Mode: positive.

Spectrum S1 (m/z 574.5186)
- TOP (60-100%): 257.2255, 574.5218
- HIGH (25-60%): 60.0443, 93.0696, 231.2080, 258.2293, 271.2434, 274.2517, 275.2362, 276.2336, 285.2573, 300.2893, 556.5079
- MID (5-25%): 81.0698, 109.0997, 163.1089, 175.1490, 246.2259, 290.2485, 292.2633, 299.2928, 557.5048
Precursor loses H2O to 556.5079. Tentative formulas, best first: C37H68NO3+ (59% of fragment height). If right, neutral C37H67NO3, [M+H]+. If C37H68NO3+: fragment formulas: 556.5079 C37H66NO2+, 300.2893 C18H38NO2+, 299.2928 C19H39O2+, 292.2633 C19H34NO+, 285.2573 C21H33+, 275.2362 C19H31O+, 274.2517 C19H32N+, 257.2255 C19H29+, 93.0696 C7H9+, 81.0698 C6H9+, 60.0443 C2H6NO+. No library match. tR 10.0 min.

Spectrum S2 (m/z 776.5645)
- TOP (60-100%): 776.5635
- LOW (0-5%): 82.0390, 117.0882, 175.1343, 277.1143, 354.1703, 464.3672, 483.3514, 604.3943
Probably HexCer 37:3;O3, C43H79NO9, as [M+Na]+. A better scan would help confirm this. (p = 0.73). tR 10.0 min.
Peak formulas, by exact mass: 175.1343: C12H17N+• | 354.1703: C21H24NO4+ | 464.3672: C26H51NNaO4+ | 483.3514: C24H51O9+ | 604.3943: C33H57NaO8+• | 776.5635: precursor

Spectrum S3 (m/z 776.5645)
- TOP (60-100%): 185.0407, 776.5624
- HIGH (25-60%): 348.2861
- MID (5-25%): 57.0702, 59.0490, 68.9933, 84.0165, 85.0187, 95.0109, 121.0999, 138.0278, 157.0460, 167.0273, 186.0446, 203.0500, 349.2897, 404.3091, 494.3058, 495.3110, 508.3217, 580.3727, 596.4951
Tentatively the lipid HexCer 37:3;O3 (C43H79NO9, [M+Na]+). (p = 0.58). tR 10.0 min.
Peak formulas, by exact mass: 57.0702: C4H9+ | 59.0490: C3H7O+ | 95.0109: C3H4NaO2+ | 121.0999: C9H13+ | 157.0460: C5H10NaO4+ | 185.0407: C6H10NaO5+ | 348.2861: C20H39NNaO2+ | 494.3058: C25H45NNaO7+ | 508.3217: C26H47NNaO7+ | 776.5624: precursor

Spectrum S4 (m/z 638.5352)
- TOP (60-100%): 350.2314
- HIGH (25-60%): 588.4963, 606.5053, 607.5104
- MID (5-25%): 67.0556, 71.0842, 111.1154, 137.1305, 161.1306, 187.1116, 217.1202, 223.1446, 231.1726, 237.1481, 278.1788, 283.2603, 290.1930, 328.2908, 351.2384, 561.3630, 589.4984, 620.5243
Best ion formula, uncertain: C38H72NO6+. (p = 0.58). tR 10.0 min.
Peak formulas, by exact mass: 187.1116: C13H15O+ | 217.1202: C14H17O2+ | 231.1726: C16H23O+ | 237.1481: C14H21O3+ | 350.2314: C20H32NO4+ | 588.4963: C37H66NO4+ loss of CH6O2 | 606.5053: C37H68NO5+ loss of CH4O | 620.5243: C38H70NO5+ loss of H2O

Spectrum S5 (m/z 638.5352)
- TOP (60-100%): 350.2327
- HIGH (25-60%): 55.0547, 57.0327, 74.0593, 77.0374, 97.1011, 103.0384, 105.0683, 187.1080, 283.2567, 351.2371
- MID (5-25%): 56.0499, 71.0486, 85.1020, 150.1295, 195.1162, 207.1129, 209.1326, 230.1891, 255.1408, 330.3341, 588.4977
Best ion formula, uncertain: C38H72NO6+. (p = 0.62). tR 10.0 min.
Peak formulas, by exact mass: 55.0547: C4H7+ | 57.0327: C3H5O+ | 71.0486: C4H7O+ | 77.0374: C6H5+ | 97.1011: C7H13+ | 103.0384: C4H7O3+ | 195.1162: C15H15+ | 209.1326: C16H17+ | 230.1891: C16H24N+ | 330.3341: C20H44NO2+ | 350.2327: C20H32NO4+ | 588.4977: C37H66NO4+ loss of CH6O2

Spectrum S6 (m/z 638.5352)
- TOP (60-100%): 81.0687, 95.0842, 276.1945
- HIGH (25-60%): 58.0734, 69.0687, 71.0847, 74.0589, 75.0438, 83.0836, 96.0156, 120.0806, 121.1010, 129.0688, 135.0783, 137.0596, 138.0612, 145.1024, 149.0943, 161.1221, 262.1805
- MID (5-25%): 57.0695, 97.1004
Best ion formula, uncertain: C38H72NO6+. (p = 0.58). tR 10.0 min.
Peak formulas, by exact mass: 57.0695: C4H9+ | 69.0687: C5H9+ | 71.0847: C5H11+ | 74.0589: C3H8NO+ | 75.0438: C3H7O2+ | 81.0687: C6H9+ | 95.0842: C7H11+ | 97.1004: C7H13+ | 120.0806: C8H10N+ | 121.1010: C9H13+ | 129.0688: C10H9+ | 137.0596: C8H9O2+ | 262.1805: C16H24NO2+ | 276.1945: C17H26NO2+
Structure candidates for C38H71NO6 [M+H]+, most likely first: CCCCCCCCCCCCCCCCCC(=O)OCC1(CC)COC2(CC(C)(CC)N(OC(C)=O)C(C)(CC)C2C)OC1 0.25 | not listed 0.75

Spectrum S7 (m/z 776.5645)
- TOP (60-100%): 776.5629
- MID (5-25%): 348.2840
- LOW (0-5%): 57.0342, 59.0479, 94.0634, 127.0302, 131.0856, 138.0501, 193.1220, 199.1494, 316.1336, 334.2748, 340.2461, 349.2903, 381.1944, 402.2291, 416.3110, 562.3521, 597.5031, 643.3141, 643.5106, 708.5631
Probably HexCer 37:3;O3, C43H79NO9, as [M+Na]+. A better scan would help confirm this. (p = 0.73). tR 10.0 min.
Peak formulas, by exact mass: 57.0342: C3H5O+ | 59.0479: C3H7O+ | 131.0856: C10H11+ | 193.1220: C12H17O2+ | 348.2840: C20H39NNaO2+ | 416.3110: C24H43NNaO3+ | 776.5629: precursor

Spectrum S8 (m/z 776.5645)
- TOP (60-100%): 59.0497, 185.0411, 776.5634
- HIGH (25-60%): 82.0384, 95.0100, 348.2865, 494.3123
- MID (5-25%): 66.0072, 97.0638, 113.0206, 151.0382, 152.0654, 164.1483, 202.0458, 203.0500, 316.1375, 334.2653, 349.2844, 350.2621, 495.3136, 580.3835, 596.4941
Tentatively the lipid HexCer 37:3;O3 (C43H79NO9, [M+Na]+). (p = 0.58). tR 10.0 min.
Peak formulas, by exact mass: 59.0497: C3H7O+ | 95.0100: C3H4NaO2+ | 97.0638: C6H9O+ | 113.0206: C3H6NaO3+ | 151.0382: C8H7O3+ | 185.0411: C6H10NaO5+ | 202.0458: C9H9NNaO3+ | 316.1375: C14H22NO7+ | 334.2653: C25H34+• | 580.3835: C32H54NO8+ loss of C11H25NaO | 776.5634: precursor

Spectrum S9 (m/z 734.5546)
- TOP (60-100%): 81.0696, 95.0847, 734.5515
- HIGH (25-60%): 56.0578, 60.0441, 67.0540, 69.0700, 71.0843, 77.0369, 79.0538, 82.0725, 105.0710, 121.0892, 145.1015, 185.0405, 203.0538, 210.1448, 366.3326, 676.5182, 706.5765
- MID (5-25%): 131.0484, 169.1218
Fragments with one fitting formula: 169.1218 C10H17O2+, 145.1015 C11H13+, 95.0847 C7H11+, 81.0696 C6H9+, 79.0538 C6H7+, 69.0700 C5H9+, 67.0540 C5H7+, 60.0441 C2H6NO+. No confident formula. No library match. tR 10.0 min.

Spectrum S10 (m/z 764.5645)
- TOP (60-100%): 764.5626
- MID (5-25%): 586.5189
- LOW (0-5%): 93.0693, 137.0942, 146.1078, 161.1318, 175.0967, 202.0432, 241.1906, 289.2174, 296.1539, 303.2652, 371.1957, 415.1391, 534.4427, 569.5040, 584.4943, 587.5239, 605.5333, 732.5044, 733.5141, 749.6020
Fragments with one fitting formula: 161.1318 C12H17+, 93.0693 C7H9+. No confident formula. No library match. tR 10.0 min.

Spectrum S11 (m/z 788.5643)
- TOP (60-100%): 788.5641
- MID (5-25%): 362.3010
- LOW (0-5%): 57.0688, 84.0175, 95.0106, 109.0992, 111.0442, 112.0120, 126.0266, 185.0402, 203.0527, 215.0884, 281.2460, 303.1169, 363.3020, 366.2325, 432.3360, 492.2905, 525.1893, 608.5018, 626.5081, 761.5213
Tentatively the lipid HexCer 38:4;O3 (C44H79NO9, [M+Na]+). (p = 0.58). tR 10.0 min.
Peak formulas, by exact mass: 57.0688: C4H9+ | 95.0106: C3H4NaO2+ | 111.0442: C6H7O2+ | 203.0527: C6H12NaO6+ | 215.0884: C8H16NaO5+ | 281.2460: C18H33O2+ | 362.3010: C21H41NNaO2+ | 492.2905: C25H43NNaO7+ | 608.5018: C38H67NNaO3+ loss of C6H12O6 | 626.5081: C38H69NNaO4+ loss of C6H10O5 | 788.5641: precursor

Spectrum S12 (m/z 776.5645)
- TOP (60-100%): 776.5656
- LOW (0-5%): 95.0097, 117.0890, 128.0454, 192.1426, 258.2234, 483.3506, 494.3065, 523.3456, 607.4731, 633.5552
Best ion formula, uncertain: C43H79NNaO9+. A better scan would help confirm this. (p = 0.88). tR 10.0 min.
Peak formulas, by exact mass: 95.0097: C3H4NaO2+ | 483.3506: C24H51O9+ | 633.5552: C42H74NaO2+ loss of CH5NO7 | 776.5656: precursor

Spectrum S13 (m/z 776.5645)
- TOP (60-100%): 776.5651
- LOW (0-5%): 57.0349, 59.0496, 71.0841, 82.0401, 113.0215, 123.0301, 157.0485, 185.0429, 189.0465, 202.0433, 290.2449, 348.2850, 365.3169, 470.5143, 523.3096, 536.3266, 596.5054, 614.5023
Tentatively the lipid HexCer 37:3;O3 (C43H79NO9, [M+Na]+). (p = 0.53). tR 10.0 min.
Peak formulas, by exact mass: 59.0496: C3H7O+ | 123.0301: C6H5NO2+• | 157.0485: C7H9O4+ | 185.0429: C8H9O5+ | 290.2449: C17H33NNaO+ | 348.2850: C20H39NNaO2+ | 523.3096: C26H46NNaO8+• | 776.5651: precursor

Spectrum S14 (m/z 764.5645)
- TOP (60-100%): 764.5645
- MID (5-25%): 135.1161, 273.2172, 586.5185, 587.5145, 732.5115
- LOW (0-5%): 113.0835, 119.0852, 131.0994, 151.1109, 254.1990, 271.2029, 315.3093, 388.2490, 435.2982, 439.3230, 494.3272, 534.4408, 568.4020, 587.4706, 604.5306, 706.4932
Tentatively the lipid HexCer 36:2;O3 (C42H79NO9, [M+Na]+). (p = 0.58). tR 10.0 min.
Peak formulas, by exact mass: 119.0852: C9H11+ | 135.1161: C10H15+ | 151.1109: C10H15O+ | 271.2029: C17H28NaO+ | 273.2172: C17H30NaO+ | 439.3230: C22H47O8+ | 586.5185: C38H68NO3+ loss of C4H11NaO6 | 604.5306: C38H70NO4+ loss of C4H9NaO5 | 706.4932: C39H71NaO9+• | 764.5645: precursor

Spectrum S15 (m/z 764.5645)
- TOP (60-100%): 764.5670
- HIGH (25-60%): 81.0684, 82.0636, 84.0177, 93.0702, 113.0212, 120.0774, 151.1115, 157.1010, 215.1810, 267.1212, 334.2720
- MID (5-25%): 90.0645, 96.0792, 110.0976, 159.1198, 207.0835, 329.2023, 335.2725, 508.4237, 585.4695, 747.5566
Fragments with one fitting formula: 157.1010 C12H13+, 151.1115 C10H15O+, 93.0702 C7H9+. No confident formula. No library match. tR 10.0 min.

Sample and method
Organism or sample type: Tunicata
Acquired on: 6545 Q-TOF LC/MS
Study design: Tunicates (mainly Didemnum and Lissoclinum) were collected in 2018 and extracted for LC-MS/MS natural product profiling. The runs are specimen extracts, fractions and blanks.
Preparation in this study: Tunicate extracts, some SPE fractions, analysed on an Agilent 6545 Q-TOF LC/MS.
This injection: method: Agilent 6545 Q-TOF LC/MS; material: tunicate
Project: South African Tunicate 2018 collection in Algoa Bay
Tags: tunicate, Didemnum, lissoclinum, Proteobacteria, Natural Product, South African
Repository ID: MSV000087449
